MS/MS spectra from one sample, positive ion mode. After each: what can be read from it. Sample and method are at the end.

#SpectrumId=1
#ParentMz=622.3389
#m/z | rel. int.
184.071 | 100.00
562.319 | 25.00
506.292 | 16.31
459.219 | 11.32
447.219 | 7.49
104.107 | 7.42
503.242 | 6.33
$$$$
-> Precursor loses C2H4O2 to 562.319. By mass alone: 104.107 C5H14NO+. RT 2.4 min.

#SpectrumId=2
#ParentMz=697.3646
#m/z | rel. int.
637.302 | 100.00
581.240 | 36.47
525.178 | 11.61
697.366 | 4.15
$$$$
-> Formula candidates: C32H57O16+ (score 0.40, explains 100%). RT 2.6 min.

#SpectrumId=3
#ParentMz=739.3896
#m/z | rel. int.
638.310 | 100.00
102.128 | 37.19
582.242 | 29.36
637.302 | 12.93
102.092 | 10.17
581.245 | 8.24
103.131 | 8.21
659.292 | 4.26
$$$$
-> By mass alone: 102.128 C6H16N+, 102.092 C5H12NO+. RT 2.6 min.

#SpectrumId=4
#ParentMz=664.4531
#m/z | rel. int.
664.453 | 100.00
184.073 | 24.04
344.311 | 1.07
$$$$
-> Ion C34H67NO9P+, likely [M+H]+ of C34H66NO9P; structure open. RT 2.9 min.
Annotated peaks: m/z 664.453 C34H67NO9P+ precursor | m/z 184.073 C5H15NO4P+

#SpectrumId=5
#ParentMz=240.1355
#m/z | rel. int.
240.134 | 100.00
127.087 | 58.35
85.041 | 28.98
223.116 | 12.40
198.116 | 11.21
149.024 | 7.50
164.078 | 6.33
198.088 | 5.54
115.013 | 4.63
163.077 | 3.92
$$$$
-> By mass alone: 127.087 C6H11N2O+. RT 3.0 min.

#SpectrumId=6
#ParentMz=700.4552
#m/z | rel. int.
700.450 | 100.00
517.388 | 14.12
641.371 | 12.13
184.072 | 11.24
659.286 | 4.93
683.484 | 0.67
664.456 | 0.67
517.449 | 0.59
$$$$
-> Formula candidates: C37H67NO9P+ (score 0.10, explains 80%). RT 3.1 min.

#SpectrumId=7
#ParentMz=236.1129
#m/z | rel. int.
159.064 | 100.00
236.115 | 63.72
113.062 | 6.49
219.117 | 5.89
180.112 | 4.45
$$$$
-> Formula candidates: C9H18NO6+ (score 0.38, explains 39%). RT 3.1 min.

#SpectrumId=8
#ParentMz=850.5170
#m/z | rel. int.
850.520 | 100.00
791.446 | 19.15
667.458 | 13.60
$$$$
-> Ion C44H78NNaO11P+, likely [M+Na]+ of C44H78NO11P; structure open. RT 3.1 min.
Candidates for C44H78NO11P [M+Na]+, with the chance of each: CCCCCC=CCC1C(=CC2OC2CCCC(=O)OC(COC(=O)CCCCCCCCCCCCCCC)COP(=O)([O-])OCC[N+](C)(C)C)C(=O)CC1O: 0.25 | CCCCCC=CCC=CCCCCCCCC(=O)OCC(COP(=O)([O-])OCC[N+](C)(C)C)OC(=O)CC=CCC1C(O)CC(O)C1C=CC(O)CCCCC: 0.07 | CCCCCC=CCC=CCCCCCCCC(=O)OC(COC(=O)CC=CCC1C(O)CC(O)C1C=CC(O)CCCCC)COP(=O)([O-])OCC[N+](C)(C)C: 0.06 | not listed: 0.62
Annotated peaks: m/z 850.520 C44H78NNaO11P+ precursor | m/z 791.446 C41H69NaO11P+ (loss of C3H9N)

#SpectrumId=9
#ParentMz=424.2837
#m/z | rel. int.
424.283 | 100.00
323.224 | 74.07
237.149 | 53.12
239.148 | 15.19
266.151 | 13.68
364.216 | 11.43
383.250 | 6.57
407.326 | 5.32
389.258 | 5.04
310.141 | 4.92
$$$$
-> Formula candidates: C20H43NO6P+ (score 0.14, explains 64%). RT 3.3 min.

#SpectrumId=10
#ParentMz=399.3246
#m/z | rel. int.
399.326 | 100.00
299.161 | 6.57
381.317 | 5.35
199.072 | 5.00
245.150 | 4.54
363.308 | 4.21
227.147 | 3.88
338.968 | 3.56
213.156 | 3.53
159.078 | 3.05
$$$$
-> Best ion formula, uncertain: C27H43O2+. RT 3.3 min.

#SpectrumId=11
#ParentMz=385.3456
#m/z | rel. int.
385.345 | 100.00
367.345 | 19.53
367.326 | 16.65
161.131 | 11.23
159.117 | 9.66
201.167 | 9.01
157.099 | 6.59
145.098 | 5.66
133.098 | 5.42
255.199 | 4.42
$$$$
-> Ion C27H45O+, likely [M+H]+ of C27H44O; structure open. RT 3.6 min.

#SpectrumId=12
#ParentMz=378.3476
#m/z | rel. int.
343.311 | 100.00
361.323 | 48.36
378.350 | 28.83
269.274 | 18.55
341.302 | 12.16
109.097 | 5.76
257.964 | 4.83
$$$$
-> Formula candidates: C23H44N3O+ (score 0.91, explains 39%). Top candidate: [M+H]+ of C23H43N3O. Assuming C23H44N3O+: assigned ions: 361.323 C23H41N2O+, 343.311 C23H39N2+. Precursor loses NH3 to 361.323, H2O + NH3 to 343.311. RT 3.7 min.

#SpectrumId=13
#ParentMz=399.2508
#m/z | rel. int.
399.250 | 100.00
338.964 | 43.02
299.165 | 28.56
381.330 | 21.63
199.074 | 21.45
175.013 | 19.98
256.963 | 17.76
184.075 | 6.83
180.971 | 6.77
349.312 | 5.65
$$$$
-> Best ion formula, uncertain: C18H40O7P+. RT 3.7 min.

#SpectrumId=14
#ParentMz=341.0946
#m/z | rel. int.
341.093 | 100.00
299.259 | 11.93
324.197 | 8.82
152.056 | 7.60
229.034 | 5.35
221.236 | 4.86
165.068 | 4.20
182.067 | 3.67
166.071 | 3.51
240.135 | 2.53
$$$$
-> No annotation. RT 3.7 min.

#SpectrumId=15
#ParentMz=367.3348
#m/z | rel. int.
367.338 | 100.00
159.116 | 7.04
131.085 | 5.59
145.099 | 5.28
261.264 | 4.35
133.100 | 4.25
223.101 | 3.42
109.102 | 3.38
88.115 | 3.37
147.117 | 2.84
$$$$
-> Best ion formula, uncertain: C27H43+. RT 3.7 min.

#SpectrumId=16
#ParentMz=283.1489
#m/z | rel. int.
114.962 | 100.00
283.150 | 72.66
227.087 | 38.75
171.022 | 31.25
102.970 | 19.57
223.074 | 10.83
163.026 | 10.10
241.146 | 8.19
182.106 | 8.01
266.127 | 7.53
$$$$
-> Ion C12H28O3PS+, likely [M+H]+ of C12H27O3PS; structure open. RT 4.2 min.
Candidates for C12H27O3PS [M+H]+, with the chance of each: CCCCOP(=S)(OCCCC)OCCCC: 0.21 | CC(C)COP(=S)(OCC(C)C)OCC(C)C: 0.05 | CCCCCCCCOP(O)(=S)OCCCC: 0.04 | not listed: 0.70
Annotated peaks: m/z 283.150 C12H28O3PS+ precursor | m/z 227.087 C8H20O3PS+ (loss of C4H8) | m/z 114.962 H4O3PS+

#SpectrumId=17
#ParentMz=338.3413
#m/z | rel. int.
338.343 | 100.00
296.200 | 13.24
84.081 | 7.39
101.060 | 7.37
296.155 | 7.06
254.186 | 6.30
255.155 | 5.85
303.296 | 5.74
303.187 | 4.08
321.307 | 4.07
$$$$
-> Best ion formula, uncertain: C22H44NO+. This scan alone may not settle the call. RT 4.3 min.

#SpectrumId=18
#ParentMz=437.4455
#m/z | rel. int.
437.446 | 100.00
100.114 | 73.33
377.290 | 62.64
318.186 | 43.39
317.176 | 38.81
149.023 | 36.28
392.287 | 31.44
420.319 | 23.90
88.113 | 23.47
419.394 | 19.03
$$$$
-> Best ion formula, uncertain: C28H57N2O+. This scan alone may not settle the call. RT 4.4 min.

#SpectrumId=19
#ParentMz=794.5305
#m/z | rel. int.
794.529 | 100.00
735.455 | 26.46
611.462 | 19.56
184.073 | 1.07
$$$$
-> Likely the lipid PC 34:3;O (C42H78NO9P, [M+Na]+). RT 4.5 min.
Annotated peaks: m/z 794.529 C42H78NNaO9P+ precursor | m/z 735.455 C39H69NaO9P+ (loss of C3H9N)

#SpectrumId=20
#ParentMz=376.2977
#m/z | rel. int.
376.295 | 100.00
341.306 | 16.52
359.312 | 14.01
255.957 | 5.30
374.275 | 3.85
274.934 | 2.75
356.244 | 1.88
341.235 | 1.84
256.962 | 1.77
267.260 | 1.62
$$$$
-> Ion formula C22H43KNO+; adduct and structure open. Another ion of the same compound would help confirm this. RT 4.5 min.

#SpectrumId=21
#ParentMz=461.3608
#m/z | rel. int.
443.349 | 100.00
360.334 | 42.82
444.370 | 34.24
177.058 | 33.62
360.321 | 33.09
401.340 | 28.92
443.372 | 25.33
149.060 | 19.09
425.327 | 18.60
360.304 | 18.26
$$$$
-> Precursor loses H2O to 443.349, C2H4O2 to 401.340. RT 4.5 min.

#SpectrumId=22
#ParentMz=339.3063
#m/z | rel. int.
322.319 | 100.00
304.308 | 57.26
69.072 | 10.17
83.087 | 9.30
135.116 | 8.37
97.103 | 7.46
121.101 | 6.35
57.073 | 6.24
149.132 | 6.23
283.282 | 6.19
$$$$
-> By mass alone: 121.101 C9H13+. RT 4.5 min.

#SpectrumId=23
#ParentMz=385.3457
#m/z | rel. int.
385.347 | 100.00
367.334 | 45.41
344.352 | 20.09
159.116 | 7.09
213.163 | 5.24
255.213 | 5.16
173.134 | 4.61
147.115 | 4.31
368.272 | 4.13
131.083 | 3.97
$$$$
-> Ion C27H45O+, likely [M+H]+ of C27H44O; structure open. Likely class: Steroids and steroid derivatives. RT 4.5 min.
Annotated peaks: m/z 385.347 C27H45O+ precursor | m/z 367.334 C27H43+ (loss of H2O) | m/z 213.163 C16H21+ | m/z 159.116 C12H15+

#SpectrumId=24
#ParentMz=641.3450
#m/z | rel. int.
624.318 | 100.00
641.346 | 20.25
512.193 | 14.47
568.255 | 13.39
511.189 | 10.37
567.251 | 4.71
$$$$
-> Formula candidates: C26H54N2NaO14+ (score 0.08, explains 92%). Precursor loses NH3 to 624.318. RT 4.7 min.

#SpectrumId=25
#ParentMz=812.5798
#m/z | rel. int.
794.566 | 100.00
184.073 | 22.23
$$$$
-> Ion C45H83NO9P+, likely [M+H]+ of C45H82NO9P; structure open. This scan alone may not settle the call. RT 4.9 min.
Annotated peaks: m/z 794.566 C45H81NO8P+ (loss of H2O) | m/z 184.073 C5H15NO4P+

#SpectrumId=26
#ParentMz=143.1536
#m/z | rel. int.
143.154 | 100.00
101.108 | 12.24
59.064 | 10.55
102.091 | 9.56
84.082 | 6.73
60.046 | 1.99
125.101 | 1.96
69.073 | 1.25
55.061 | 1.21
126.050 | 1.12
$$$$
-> Best ion formula, uncertain: C8H19N2+. Another ion of the same compound would help confirm this. RT 5.0 min.

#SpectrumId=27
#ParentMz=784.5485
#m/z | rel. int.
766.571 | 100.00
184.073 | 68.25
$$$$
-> Best ion formula, uncertain: C43H79NO9P+. RT 5.0 min.

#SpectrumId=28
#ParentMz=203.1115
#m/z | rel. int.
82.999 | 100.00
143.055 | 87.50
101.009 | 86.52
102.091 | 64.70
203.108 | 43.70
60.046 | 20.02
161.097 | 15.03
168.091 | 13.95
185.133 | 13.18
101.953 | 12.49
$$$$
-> Unassigned. RT 5.1 min.

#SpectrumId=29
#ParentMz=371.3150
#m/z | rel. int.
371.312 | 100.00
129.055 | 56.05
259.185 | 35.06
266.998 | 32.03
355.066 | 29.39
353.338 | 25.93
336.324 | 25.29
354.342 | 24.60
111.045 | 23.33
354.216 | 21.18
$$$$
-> By mass alone: 111.045 C6H7O2+. RT 5.1 min.

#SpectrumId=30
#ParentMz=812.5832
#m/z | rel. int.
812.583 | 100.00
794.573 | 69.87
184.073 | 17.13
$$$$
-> Ion C45H83NO9P+, likely [M+H]+ of C45H82NO9P; structure open. RT 5.3 min.
Annotated peaks: m/z 812.583 C45H83NO9P+ precursor | m/z 794.573 C45H81NO8P+ (loss of H2O) | m/z 184.073 C5H15NO4P+

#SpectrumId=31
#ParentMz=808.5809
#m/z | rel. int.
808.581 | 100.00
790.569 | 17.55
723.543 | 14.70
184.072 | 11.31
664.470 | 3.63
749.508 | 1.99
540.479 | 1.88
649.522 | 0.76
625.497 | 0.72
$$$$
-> A weak lead: PC 38:5, C46H82NO8P, [M+H]+. This scan alone may not settle the call. RT 5.3 min.
Annotated peaks: m/z 808.581 C46H83NO8P+ precursor | m/z 790.569 C46H81NO7P+ (loss of H2O) | m/z 749.508 C43H74O8P+ (loss of C3H9N) | m/z 664.470 C38H67NO6P+ | m/z 649.522 C43H69O4+ | m/z 540.479 C36H62NO2+ | m/z 184.072 C5H15NO4P+

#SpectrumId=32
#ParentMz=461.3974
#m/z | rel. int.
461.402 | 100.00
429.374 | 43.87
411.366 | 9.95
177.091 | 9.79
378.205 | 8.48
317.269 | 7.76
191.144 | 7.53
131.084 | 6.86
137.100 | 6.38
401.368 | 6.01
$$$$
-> Best ion formula, uncertain: C30H53O3+. RT 5.5 min.
Candidates for C30H52O3 [M+H]+, with the chance of each: COC1Cc2c(C)c(O)c(C)c(C)c2OC1(C)CCCC(C)CCCC(C)CCCC(C)C: 0.16 | Schleicherastatin 1, CCC(CC(O)C(C)C1CCC2C3C(OC)C=C4CC(O)CCC4(C)C3CCC12C)C(C)C: 0.11 | COCc1c(C)c(C)c(O)c2c1OC(C)(CCCC(C)CCCC(C)CCCC(C)C)CC2: 0.07 | not listed: 0.66
Annotated peaks: m/z 461.402 C30H53O3+ precursor | m/z 429.374 C29H49O2+ (loss of CH4O) | m/z 191.144 C13H19O+ | m/z 177.091 C11H13O2+

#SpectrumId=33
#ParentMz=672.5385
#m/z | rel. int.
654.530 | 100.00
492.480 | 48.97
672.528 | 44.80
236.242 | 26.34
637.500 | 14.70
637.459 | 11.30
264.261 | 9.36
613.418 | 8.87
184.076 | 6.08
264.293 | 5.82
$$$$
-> Formula candidates: C38H74NO8+ (score 0.93, explains 51%). Top candidate: [M+H]+ of C38H73NO8. Assuming C38H74NO8+: fragments: 654.530 C38H72NO7+, 637.500 C38H69O7+, 492.480 C32H62NO2+, 184.076 C12H10NO+. Precursor loses H2O to 654.530, H2O + NH3 to 637.500. RT 5.5 min.

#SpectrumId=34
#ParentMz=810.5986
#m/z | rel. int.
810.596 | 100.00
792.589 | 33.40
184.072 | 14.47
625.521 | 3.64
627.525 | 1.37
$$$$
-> Likely the lipid PC 38:4 (C46H84NO8P, [M+H]+). This scan alone may not settle the call. RT 5.5 min.
Annotated peaks: m/z 810.596 C46H85NO8P+ precursor | m/z 792.589 C46H83NO7P+ (loss of H2O) | m/z 184.072 C9H12O4+•

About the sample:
Sample origin: Homo sapiens
Material: plasma
Project: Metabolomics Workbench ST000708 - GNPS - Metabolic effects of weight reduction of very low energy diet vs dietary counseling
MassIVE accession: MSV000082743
